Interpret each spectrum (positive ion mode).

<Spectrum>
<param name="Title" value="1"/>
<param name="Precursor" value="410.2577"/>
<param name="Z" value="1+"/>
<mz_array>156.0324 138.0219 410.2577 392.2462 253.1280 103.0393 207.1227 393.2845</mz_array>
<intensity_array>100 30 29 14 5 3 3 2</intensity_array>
<label>"C3H10NO4S+" "C3H8NO3S+" "precursor" "C19H38NO5S+" "" "" "" ""</label>
</Spectrum>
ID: C19H40NO6S+; most likely C19H39NO6S as [M+H]+. No structure assigned. Confidence 0.80. Retention 359 s.

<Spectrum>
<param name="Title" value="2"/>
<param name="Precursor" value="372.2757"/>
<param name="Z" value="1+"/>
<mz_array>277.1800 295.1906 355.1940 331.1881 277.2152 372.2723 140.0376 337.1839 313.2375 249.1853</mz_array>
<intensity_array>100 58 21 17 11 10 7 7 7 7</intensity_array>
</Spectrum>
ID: Formula candidates: C20H38NO5+ 0.33. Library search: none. Retention 346 s.

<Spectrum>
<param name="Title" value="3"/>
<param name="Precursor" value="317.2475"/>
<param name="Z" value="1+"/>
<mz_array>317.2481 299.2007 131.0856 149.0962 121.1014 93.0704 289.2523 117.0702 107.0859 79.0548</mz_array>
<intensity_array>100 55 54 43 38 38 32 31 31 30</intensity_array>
<label>"precursor" "" "C10H11+" "C10H13O+" "C9H13+" "C7H9+" "C20H33O+" "C9H9+" "C8H11+" "C6H7+"</label>
</Spectrum>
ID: Composition C21H33O2+; not identified further. Confidence 1.00. Retention 340 s.

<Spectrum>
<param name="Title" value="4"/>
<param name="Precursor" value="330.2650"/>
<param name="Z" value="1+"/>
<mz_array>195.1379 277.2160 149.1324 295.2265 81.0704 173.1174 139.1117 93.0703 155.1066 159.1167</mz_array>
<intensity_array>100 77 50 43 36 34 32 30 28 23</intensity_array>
<label>"" "C18H29O2+" "C11H17+" "C18H31O3+" "C6H9+" "C9H17O3+" "C9H15O+" "C7H9+" "C9H15O2+" "C12H15+"</label>
</Spectrum>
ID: Composition C18H36NO4+; not identified further. Confidence 1.00. Retention 339 s.

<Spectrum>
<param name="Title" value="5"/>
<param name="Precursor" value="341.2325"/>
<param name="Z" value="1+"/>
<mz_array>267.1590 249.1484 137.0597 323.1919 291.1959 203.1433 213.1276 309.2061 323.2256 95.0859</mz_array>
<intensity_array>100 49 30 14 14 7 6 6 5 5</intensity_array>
<label>"C15H23O4+" "" "C8H9O2+" "" "C18H27O3+" "" "" "C18H29O4+" "" "C7H11+"</label>
</Spectrum>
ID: C19H33O5+; most likely C19H32O5 as [M+H]+. No structure assigned. Confidence 0.75. Retention 361 s.
Chance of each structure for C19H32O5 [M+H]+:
  CCC(O)CC1OC2OC3(C)CCC4C(C)CCC(C1C)C24OO3 (0.21)
  CCC(C)OC1OC2OC3(C)CCC4C(C)CCC(C1C)C24OO3 (0.10)
  CC1CCC2C(C)C(OC(C)(C)C)OC3OC4(C)CCC1C32OO4 (0.06)
  CCCCOC1OC2OC3(C)CCC4C(C)CCC(C1C)C24OO3 (0.04)
  other (0.59)

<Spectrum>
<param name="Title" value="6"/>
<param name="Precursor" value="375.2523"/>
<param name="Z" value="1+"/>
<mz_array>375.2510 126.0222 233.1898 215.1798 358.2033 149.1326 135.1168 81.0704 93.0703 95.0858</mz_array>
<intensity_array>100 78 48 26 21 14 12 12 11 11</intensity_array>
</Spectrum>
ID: Fragments with one fitting formula: 149.1326 C11H17+, 135.1168 C10H15+, 95.0858 C7H11+, 93.0703 C7H9+, 81.0704 C6H9+. Formula: undetermined. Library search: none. Retention 341 s.

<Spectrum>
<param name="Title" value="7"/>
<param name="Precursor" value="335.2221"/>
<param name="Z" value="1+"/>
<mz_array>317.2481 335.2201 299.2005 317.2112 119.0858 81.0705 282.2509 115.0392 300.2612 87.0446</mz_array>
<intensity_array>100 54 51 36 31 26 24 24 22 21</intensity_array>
<label>"" "precursor" "C20H27O2+" "C20H29O3+" "C9H11+" "C6H9+" "" "C5H7O3+" "" "C4H7O2+"</label>
</Spectrum>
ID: Composition C20H31O4+; not identified further. Confidence 1.00. Retention 344 s.

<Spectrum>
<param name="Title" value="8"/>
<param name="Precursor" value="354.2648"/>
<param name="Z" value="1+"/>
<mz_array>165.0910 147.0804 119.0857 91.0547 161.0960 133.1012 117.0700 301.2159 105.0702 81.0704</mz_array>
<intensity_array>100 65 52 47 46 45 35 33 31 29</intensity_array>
<label>"C10H13O2+" "C10H11O+" "C9H11+" "C7H7+" "C11H13O+" "C10H13+" "C9H9+" "C20H29O2+" "C8H9+" "C6H9+"</label>
</Spectrum>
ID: C20H36NO4+; most likely C20H32O4 as [M+NH4]+. No structure assigned. Confidence 0.89. Retention 355 s.

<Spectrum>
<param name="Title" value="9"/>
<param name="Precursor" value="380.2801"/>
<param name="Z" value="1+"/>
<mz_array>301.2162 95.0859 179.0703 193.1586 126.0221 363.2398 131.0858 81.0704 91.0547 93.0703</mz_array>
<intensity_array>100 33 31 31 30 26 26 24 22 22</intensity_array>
<label>"C20H29O2+" "C7H11+" "C10H11O3+" "C13H21O+" "" "" "C10H11+" "C6H9+" "C7H7+" "C7H9+"</label>
</Spectrum>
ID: Ion formula probably C22H38NO4+. Confidence 0.82. Retention 362 s.

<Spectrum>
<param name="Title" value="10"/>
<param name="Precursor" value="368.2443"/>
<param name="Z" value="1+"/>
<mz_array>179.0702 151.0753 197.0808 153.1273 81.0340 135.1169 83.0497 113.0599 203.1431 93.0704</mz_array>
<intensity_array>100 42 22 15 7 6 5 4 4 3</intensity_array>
<label>"C10H11O3+" "C9H11O2+" "C10H13O4+" "C10H17O+" "C5H5O+" "C10H15+" "C5H7O+" "C6H9O2+" "" ""</label>
</Spectrum>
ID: Ion formula probably C20H34NO5+. Confidence 0.71. Retention 348 s.

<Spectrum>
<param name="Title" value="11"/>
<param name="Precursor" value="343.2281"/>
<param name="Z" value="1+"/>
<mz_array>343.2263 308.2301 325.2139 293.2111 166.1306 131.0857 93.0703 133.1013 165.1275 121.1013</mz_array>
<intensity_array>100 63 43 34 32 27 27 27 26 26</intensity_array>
<label>"precursor" "" "" "C18H29O3+" "" "C10H11+" "C7H9+" "C10H13+" "C11H17O+" "C9H13+"</label>
</Spectrum>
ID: Composition C22H31O3+; not identified further. Confidence 1.00. Retention 354 s.
Chance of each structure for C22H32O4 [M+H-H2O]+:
  Iloprost, CC#CCC(C)C(O)C=CC1C(O)CC2CC(=CCCCC(=O)O)CC21 (0.17)
  other (0.83)

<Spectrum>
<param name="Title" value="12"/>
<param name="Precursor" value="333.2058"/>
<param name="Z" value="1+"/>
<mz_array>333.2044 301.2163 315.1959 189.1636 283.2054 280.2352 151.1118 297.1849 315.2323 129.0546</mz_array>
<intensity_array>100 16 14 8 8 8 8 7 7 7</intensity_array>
<label>"precursor" "" "C20H27O3+" "C14H21+" "" "" "C10H15O+" "C20H25O2+" "" "C6H9O3+"</label>
</Spectrum>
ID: Composition C20H29O4+; not identified further. Confidence 1.00. Retention 331 s.

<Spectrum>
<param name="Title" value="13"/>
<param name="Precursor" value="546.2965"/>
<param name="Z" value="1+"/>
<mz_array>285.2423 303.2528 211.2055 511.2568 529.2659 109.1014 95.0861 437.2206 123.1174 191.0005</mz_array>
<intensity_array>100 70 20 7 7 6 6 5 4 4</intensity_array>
<label>"C17H33O3+" "C17H35O4+" "C14H27O+" "C23H43O10S+" "C23H45O11S+" "C8H13+" "C7H11+" "C20H37O8S+" "C9H15+" "C6H7O5S+"</label>
</Spectrum>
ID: Tentatively the lipid SQMG 14:0 (C23H44O11S, [M+NH4]+). Confidence 0.65. Retention 348 s.

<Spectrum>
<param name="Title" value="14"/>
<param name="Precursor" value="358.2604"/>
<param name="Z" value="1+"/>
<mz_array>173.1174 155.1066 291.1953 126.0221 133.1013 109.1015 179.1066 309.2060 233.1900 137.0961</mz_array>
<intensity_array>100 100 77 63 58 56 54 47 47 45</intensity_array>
<label>"C9H17O3+" "C9H15O2+" "C18H27O3+" "" "C10H13+" "C8H13+" "C11H15O2+" "C18H29O4+" "C16H25O+" "C9H13O+"</label>
</Spectrum>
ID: Ion formula probably C19H36NO5+. This spectrum alone may not be enough to confirm it. Confidence 0.53. Retention 344 s.

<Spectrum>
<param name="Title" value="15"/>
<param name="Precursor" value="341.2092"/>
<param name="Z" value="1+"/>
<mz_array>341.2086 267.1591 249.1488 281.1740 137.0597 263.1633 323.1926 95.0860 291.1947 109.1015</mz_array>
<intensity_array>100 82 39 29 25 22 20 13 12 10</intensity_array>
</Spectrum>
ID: Ion formula probably C20H30NaO3+. Retention 362 s.

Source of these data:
Organism: Rivularia
Instrument: Q Exactive
Preparation in this study: Extract in CH2Cl2/MeOH, C18 SPE fractionation, preparative HPLC. Micro-flow UHPLC (Kinetex C18 150x1 mm) with Q Exactive, positive DDA MS/MS, 5-99% ACN gradient.
Method: metabolomics LC-MS/MS, positive mode, Q Exactive
Project: Native Metabolomics Protease Inhibitor Screening of Cyanobacteria Extracts
Keywords: Functional Metabolomics, Native Metabolomics, LC-MS/MS, Protease Inhibitor
MassIVE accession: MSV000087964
